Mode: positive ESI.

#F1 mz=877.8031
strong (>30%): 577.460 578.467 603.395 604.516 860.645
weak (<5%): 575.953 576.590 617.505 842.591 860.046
Tentative composition C55H106NO6+. The selected precursor is its M+1 isotope peak. Observed at 2011 s.

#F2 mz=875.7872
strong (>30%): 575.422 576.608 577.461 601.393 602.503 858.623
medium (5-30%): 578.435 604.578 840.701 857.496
Tentative composition C55H104NO6+. The selected precursor is its M+1 isotope peak. Observed at 2082 s.

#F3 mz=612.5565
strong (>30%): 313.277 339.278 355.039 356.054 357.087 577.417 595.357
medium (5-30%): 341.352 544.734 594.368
Tentative composition C37H74NO5+. Some main peaks are unassigned, so the spectrum may be mixed. Observed at 2031 s.

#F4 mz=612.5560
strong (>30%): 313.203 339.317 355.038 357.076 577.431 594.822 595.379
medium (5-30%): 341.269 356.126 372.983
Tentative composition C37H74NO5+. Some main peaks are unassigned, so the spectrum may be mixed. Observed at 1960 s.

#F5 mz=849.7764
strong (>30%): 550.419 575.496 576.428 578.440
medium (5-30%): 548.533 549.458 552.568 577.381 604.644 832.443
Tentative composition C53H102NO6+. The selected precursor is its M+1 isotope peak. Observed at 2085 s.

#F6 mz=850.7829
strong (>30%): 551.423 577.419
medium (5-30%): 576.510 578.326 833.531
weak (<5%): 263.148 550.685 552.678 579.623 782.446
Tentative composition C53H104NO6+. A better scan would help confirm this. Some main peaks are unassigned, so the spectrum may be mixed. Observed at 1983 s.

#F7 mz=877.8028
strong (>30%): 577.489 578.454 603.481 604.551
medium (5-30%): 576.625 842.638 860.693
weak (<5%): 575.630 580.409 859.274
Tentative composition C55H106NO6+. The selected precursor is its M+1 isotope peak. Estimated probability 0.61. Observed at 2039 s.

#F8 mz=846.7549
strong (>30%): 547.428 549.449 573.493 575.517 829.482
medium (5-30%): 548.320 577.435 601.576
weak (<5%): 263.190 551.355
Tentative composition C53H100NO6+. Estimated probability 0.79. Observed at 1996 s.
Peak assignments: 549.449: C34H61O5+; 573.493: C37H65O4+; 601.576: C37H77O5+

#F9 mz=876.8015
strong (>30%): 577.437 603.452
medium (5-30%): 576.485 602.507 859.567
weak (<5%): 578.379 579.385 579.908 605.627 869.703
Tentative composition C55H106NO6+. Some main peaks are unassigned, so the spectrum may be mixed. Observed at 2029 s.

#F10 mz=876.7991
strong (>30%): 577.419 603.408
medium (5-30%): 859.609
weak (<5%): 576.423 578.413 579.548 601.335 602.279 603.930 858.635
Tentative composition C55H106NO6+. Some main peaks are unassigned, so the spectrum may be mixed. Observed at 2095 s.

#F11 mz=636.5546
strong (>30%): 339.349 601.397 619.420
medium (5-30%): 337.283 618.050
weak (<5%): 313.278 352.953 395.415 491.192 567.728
Tentative composition C39H74NO5+. A better scan would help confirm this. Some main peaks are unassigned, so the spectrum may be mixed. Observed at 2016 s.

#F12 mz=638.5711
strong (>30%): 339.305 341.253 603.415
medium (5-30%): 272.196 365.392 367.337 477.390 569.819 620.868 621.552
Tentative composition C39H76NO5+. A better scan would help confirm this. Observed at 2018 s.

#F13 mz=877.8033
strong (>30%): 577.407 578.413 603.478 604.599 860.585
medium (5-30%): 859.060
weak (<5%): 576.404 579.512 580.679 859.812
Tentative composition C55H106NO6+. The selected precursor is its M+1 isotope peak. Observed at 1982 s.

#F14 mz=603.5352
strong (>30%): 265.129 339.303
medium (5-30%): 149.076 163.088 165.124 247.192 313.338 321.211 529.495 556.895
Tentative composition C39H71O4+. Some main peaks are unassigned, so the spectrum may be mixed. Observed at 2001 s.

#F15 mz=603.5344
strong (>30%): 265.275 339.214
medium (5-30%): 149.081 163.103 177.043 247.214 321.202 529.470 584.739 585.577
Tentative composition C39H71O4+. Some main peaks are unassigned, so the spectrum may be mixed. Observed at 2038 s.

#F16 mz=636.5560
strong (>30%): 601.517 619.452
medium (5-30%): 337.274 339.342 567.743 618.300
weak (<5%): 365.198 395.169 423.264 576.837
Tentative composition C39H74NO5+. Observed at 2064 s.
Peak assignments: 337.274: C21H37O3+; 601.517: C39H69O4+ loss of H2O + NH3

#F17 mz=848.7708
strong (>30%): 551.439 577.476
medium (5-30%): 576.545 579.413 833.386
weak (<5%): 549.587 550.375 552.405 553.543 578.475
Tentative composition C53H102NO6+. A better scan would help confirm this. Some main peaks are unassigned, so the spectrum may be mixed. Observed at 2006 s.

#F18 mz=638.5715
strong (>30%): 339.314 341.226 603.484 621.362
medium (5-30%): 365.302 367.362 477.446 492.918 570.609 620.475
Tentative composition C39H76NO5+. Some main peaks are unassigned, so the spectrum may be mixed. Observed at 2043 s.

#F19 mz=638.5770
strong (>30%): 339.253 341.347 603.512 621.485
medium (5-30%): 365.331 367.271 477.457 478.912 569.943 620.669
Tentative composition C39H76NO5+. A better scan would help confirm this. Some main peaks are unassigned, so the spectrum may be mixed. Observed at 1997 s.

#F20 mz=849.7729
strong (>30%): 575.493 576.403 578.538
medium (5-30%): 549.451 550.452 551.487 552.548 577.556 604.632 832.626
Tentative composition C53H102NO6+. The selected precursor is its M+1 isotope peak. Observed at 2054 s.

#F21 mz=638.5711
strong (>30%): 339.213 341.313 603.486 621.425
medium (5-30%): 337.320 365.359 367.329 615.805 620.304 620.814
Tentative composition C39H76NO5+. A better scan would help confirm this. Some main peaks are unassigned, so the spectrum may be mixed. Observed at 2078 s.

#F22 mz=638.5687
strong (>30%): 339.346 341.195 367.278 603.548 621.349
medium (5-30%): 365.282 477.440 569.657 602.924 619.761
Tentative composition C39H76NO5+. A better scan would help confirm this. Some main peaks are unassigned, so the spectrum may be mixed. Observed at 2099 s.

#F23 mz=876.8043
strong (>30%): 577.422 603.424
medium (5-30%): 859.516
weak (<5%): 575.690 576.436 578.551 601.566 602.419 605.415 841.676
Tentative composition C55H106NO6+. A better scan would help confirm this. Some main peaks are unassigned, so the spectrum may be mixed. Observed at 1962 s.

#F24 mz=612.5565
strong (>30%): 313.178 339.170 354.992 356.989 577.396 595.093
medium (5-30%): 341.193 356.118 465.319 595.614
Tentative composition C37H74NO5+. A better scan would help confirm this. Some main peaks are unassigned, so the spectrum may be mixed. Observed at 2091 s.

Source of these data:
Organism: Mus musculus
Acquired on: LTQ-FT Thermo Scientific
Sample metadata: genotype: wild type; treatment: fasted, normal chow diet; method: phospholipid positive mode LC-MS, FT-ICR; material: hepatocyte lipid droplets
Dataset: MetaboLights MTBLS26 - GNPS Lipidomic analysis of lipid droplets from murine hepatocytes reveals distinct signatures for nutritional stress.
